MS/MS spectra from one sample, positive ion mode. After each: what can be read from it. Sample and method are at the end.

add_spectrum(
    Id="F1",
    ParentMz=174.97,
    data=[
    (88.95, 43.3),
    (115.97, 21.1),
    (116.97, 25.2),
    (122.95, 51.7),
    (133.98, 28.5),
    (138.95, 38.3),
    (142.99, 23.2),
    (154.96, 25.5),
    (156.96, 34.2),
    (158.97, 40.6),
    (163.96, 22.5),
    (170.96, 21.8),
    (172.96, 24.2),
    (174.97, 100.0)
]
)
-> Best ion formula, uncertain: C2H7O5S2+. A better scan would help confirm this. RT = 3.3 min

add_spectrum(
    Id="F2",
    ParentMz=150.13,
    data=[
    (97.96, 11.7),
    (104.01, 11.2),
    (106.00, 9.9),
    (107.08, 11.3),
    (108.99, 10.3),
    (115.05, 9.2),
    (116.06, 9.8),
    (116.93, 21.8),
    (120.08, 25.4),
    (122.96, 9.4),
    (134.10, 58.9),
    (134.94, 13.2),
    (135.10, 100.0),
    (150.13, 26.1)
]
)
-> The ion is C10H16N+. A better scan would help confirm this. (p = 0.94). RT = 3.3 min

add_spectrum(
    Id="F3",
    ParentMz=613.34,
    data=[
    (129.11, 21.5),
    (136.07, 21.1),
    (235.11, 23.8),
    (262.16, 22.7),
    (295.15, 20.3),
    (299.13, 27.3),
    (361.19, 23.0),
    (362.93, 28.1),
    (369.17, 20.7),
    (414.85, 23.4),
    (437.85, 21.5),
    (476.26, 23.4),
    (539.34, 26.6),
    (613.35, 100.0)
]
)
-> Best ion formula, uncertain: C26H54NaO14+. Another ion of the same compound would help confirm this. RT = 3.4 min

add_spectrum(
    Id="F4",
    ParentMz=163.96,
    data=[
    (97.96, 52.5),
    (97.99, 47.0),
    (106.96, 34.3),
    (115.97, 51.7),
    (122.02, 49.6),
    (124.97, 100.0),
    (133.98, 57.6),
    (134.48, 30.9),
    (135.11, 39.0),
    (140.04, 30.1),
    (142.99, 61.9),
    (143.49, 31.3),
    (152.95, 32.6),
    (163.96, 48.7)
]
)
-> Likely inorganic or metal-containing ion. A better scan would help confirm this. (p = 0.72). RT = 3.7 min

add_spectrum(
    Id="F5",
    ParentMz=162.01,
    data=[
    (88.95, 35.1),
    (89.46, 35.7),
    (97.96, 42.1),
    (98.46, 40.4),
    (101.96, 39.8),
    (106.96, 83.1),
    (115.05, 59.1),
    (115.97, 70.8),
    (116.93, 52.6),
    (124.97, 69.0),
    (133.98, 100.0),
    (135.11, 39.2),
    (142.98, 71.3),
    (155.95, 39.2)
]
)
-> Likely inorganic or metal-containing ion. A better scan would help confirm this. (p = 0.78). RT = 3.7 min

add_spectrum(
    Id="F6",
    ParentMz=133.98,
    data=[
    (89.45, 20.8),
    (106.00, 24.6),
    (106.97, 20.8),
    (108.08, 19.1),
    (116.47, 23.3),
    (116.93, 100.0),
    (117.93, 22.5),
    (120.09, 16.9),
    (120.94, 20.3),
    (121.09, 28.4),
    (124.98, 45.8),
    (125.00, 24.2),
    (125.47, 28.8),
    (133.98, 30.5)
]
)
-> Likely inorganic or metal-containing ion. A better scan would help confirm this. (p = 0.72). RT = 3.8 min

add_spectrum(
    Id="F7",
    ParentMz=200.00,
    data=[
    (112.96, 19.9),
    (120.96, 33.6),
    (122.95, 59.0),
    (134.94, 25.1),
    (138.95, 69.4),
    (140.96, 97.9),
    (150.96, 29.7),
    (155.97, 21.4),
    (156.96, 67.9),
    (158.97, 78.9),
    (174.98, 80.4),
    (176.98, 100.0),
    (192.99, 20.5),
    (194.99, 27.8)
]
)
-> Likely inorganic or metal-containing ion. A better scan would help confirm this. (p = 0.78). RT = 3.8 min

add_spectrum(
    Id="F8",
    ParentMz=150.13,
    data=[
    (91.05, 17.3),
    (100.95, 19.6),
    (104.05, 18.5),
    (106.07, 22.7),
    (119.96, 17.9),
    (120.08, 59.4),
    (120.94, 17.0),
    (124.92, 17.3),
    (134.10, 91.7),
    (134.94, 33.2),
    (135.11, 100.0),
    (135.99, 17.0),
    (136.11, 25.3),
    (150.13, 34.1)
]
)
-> The ion is C10H16N+. A better scan would help confirm this. RT = 3.9 min

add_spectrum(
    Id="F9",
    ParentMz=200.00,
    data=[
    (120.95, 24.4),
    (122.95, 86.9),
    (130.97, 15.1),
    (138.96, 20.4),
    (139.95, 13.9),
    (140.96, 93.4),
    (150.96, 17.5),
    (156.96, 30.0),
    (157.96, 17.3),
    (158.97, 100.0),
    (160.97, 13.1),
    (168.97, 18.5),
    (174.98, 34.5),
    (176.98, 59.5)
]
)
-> Likely inorganic or metal-containing ion. A better scan would help confirm this. (p = 0.78). RT = 4.3 min

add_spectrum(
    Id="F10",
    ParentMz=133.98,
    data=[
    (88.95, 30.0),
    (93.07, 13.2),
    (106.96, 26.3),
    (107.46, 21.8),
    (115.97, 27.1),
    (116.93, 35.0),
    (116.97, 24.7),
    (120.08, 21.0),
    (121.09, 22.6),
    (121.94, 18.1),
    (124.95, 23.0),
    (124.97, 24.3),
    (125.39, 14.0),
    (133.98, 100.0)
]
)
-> Likely inorganic or metal-containing ion. A better scan would help confirm this. (p = 0.67). RT = 4.3 min

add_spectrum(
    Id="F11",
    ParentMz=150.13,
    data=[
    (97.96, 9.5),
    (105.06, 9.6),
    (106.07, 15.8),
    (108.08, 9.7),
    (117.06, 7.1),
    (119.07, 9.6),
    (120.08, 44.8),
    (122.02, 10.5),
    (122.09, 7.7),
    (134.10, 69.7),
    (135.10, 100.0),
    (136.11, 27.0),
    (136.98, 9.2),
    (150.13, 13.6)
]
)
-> The ion is C10H16N+. A better scan would help confirm this. (p = 0.93). RT = 4.4 min

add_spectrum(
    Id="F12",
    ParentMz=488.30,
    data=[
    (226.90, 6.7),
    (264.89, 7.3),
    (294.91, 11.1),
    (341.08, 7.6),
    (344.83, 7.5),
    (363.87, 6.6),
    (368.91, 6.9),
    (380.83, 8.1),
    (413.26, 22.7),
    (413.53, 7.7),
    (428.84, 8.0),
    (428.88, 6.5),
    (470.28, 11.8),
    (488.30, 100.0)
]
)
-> The ion is C26H43NNaO6+. Another ion of the same compound would help confirm this. RT = 4.7 min

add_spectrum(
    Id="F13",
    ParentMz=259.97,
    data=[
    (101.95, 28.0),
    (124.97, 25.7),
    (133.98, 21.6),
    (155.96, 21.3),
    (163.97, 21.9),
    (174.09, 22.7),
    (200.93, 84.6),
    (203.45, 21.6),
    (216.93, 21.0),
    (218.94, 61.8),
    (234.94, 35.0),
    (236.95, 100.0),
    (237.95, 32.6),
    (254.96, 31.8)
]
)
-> Best ion formula, uncertain: C7H9Cl3NO3+. A better scan would help confirm this. RT = 4.7 min

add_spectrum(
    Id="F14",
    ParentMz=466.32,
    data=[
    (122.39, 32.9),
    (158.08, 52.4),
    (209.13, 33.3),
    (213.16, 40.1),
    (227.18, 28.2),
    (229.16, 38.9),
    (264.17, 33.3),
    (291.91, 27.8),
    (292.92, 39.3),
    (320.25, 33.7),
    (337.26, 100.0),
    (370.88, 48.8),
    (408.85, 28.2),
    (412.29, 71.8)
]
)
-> The ion is C26H44NO6+. A better scan would help confirm this. RT = 4.7 min

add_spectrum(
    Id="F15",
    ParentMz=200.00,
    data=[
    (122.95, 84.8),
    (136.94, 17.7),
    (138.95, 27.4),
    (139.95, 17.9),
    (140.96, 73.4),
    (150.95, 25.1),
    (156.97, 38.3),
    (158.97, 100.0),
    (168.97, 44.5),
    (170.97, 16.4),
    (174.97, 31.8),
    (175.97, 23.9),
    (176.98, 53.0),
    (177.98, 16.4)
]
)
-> Likely inorganic or metal-containing ion. A better scan would help confirm this. (p = 0.75). RT = 4.9 min

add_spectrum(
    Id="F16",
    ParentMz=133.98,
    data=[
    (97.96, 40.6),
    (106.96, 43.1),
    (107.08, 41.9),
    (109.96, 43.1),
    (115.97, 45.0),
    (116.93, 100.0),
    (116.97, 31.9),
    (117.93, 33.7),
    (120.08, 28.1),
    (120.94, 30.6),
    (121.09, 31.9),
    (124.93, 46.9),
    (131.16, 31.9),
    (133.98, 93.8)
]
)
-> Likely inorganic or metal-containing ion. A better scan would help confirm this. (p = 0.63). RT = 4.9 min

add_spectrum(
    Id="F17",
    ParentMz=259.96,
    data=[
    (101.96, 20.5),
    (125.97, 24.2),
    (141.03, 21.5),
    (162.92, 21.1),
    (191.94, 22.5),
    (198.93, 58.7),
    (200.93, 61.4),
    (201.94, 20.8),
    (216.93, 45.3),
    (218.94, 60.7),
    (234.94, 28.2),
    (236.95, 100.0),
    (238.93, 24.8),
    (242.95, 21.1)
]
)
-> Best ion formula, uncertain: C5H7ClNO7S+. A better scan would help confirm this. RT = 5.1 min

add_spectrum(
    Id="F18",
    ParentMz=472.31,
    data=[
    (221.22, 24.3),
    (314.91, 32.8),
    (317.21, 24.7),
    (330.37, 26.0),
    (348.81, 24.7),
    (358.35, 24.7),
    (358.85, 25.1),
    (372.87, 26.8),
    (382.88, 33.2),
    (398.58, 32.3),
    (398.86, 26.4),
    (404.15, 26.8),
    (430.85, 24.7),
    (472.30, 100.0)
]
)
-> Best ion formula, uncertain: C26H43NNaO5+. Another ion of the same compound would help confirm this. RT = 5.2 min

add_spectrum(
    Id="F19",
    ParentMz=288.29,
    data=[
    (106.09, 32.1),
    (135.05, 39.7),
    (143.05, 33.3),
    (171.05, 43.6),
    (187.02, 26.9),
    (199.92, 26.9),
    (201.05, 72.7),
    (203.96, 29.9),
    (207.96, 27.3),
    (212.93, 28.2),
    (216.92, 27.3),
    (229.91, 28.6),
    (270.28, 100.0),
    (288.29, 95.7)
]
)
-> The ion is C17H38NO2+. A better scan would help confirm this. RT = 5.4 min

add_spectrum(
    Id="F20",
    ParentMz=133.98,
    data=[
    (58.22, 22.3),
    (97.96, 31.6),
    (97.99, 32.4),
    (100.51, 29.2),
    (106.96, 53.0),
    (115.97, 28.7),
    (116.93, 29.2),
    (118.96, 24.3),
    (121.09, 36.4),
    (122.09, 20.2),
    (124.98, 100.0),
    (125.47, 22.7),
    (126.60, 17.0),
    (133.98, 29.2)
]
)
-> Likely inorganic or metal-containing ion. A better scan would help confirm this. (p = 0.69). RT = 5.4 min

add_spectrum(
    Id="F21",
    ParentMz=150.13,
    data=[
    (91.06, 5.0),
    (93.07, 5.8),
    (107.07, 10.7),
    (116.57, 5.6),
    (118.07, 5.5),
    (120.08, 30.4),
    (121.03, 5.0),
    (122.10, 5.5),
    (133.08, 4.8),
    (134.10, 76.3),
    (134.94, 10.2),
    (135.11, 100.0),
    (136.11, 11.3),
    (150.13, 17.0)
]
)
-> Best ion formula, uncertain: C10H16N+. A better scan would help confirm this. (p = 0.78). RT = 5.6 min

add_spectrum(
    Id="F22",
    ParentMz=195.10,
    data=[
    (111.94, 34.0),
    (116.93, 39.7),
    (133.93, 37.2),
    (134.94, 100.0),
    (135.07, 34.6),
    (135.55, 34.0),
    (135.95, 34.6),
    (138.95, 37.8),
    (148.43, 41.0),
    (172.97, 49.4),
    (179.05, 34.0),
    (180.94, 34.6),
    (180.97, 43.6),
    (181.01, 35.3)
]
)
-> The ion is C11H15O3+. A better scan would help confirm this. RT = 5.7 min

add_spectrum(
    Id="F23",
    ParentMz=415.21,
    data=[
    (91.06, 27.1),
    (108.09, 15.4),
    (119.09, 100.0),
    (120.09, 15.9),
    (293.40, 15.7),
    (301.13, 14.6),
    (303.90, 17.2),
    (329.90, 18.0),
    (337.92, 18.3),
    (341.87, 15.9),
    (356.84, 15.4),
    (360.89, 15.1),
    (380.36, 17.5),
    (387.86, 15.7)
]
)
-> Best ion formula, uncertain: C24H31O6+. A better scan would help confirm this. RT = 5.8 min

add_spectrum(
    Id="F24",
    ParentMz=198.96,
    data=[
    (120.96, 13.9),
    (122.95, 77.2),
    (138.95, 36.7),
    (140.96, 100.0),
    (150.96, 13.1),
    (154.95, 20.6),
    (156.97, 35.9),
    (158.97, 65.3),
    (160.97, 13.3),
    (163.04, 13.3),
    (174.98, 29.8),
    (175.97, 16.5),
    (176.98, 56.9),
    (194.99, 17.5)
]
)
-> Likely inorganic or metal-containing ion. A better scan would help confirm this. (p = 0.78). RT = 5.8 min

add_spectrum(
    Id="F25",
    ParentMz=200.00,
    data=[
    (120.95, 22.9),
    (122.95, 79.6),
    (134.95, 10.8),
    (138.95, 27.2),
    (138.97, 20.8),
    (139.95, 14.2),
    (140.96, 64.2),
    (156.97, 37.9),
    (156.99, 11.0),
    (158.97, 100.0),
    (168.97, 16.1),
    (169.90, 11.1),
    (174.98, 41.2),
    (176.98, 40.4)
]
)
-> Likely inorganic or metal-containing ion. A better scan would help confirm this. (p = 0.65). RT = 5.9 min

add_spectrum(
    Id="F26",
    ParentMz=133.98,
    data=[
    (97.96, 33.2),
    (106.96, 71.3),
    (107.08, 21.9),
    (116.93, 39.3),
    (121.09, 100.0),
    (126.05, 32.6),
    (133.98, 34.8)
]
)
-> Likely inorganic or metal-containing ion. A better scan would help confirm this. (p = 0.53). RT = 6.0 min

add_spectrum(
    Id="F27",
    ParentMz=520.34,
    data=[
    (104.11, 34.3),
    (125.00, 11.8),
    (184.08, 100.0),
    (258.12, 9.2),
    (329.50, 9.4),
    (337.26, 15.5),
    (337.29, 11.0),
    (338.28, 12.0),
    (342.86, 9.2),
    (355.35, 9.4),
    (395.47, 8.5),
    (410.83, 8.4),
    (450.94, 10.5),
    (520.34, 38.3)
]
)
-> A weak lead: LPC 18:2, C26H50NO7P, [M+H]+. A better scan would help confirm this. (p = 0.68). RT = 6.1 min

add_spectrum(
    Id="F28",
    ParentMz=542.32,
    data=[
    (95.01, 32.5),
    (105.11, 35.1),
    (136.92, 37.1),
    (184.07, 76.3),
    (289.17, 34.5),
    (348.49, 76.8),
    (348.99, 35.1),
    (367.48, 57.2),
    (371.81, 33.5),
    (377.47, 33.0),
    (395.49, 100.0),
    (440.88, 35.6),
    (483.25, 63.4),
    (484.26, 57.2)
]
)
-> Best ion formula, uncertain: C28H49NO7P+. A better scan would help confirm this. RT = 6.1 min

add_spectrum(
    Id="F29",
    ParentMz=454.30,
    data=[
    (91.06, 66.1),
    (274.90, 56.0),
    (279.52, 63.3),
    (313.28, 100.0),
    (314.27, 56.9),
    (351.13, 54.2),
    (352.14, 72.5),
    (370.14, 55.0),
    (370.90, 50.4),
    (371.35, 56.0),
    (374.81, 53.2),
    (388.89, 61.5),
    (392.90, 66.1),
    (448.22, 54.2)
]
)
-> Best ion formula, uncertain: C21H45NO7P+. A better scan would help confirm this. RT = 6.2 min

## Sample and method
Source: Homo sapiens
MS platform: maXis
Preparation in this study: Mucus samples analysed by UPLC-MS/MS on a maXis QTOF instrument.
Material: sinus mucus
Study: CF sinusitis samples
Tags: cystic fibrosis, sinusitis, sputum
